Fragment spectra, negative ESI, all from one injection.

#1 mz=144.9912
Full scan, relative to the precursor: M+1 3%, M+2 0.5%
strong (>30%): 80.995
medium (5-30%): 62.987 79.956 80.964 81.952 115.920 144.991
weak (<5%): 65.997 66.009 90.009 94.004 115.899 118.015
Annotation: Likely inorganic or metal-containing ion. A better scan would help confirm this. Eluted at 15.0 min. CE 30.

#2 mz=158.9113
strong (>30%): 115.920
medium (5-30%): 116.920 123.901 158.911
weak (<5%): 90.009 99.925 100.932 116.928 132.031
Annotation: Likely inorganic or metal-containing ion. The spectrum may be mixed. Eluted at 15.0 min. CE 30.

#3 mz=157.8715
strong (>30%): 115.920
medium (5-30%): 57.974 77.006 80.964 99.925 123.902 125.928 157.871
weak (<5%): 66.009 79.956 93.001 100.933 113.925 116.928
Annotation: Likely inorganic or metal-containing ion. The spectrum may be mixed. Eluted at 15.0 min. CE 30.

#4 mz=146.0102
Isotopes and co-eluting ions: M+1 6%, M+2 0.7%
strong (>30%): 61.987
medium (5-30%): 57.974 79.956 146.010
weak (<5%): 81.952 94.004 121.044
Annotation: Likely inorganic or metal-containing ion. A better scan would help confirm this. Eluted at 15.0 min. CE 30.

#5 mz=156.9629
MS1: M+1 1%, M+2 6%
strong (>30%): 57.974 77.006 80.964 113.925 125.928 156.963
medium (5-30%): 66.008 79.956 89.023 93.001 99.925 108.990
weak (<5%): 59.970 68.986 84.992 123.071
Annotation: Likely inorganic or metal-containing ion. Eluted at 15.0 min. CE 30.

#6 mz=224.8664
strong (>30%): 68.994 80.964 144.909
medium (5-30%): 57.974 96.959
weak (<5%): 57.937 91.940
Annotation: Likely inorganic or metal-containing ion. Eluted at 15.0 min. CE 30.

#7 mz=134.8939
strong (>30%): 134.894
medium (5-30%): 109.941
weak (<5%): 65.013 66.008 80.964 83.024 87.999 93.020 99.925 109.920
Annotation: Likely inorganic or metal-containing ion. Eluted at 15.0 min. CE 30.

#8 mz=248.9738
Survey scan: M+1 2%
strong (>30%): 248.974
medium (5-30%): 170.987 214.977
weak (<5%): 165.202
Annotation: Likely inorganic or metal-containing ion. A better scan would help confirm this. Eluted at 15.0 min. CE 30.

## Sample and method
Organism or sample type: Homo sapiens
MS platform: Thermo Q Exactive Orbitrap
Sample metadata: material: cultured cells; strain: 5637 bladder cancer cell line; method: negative mode, reversed phase; time: 24 h; treatment: Hypoxia plus glucose restriction; chromatography: Reversed phase; Acquity UPLC HSS T3 (150 x 2.1mm,1.8um)
Title: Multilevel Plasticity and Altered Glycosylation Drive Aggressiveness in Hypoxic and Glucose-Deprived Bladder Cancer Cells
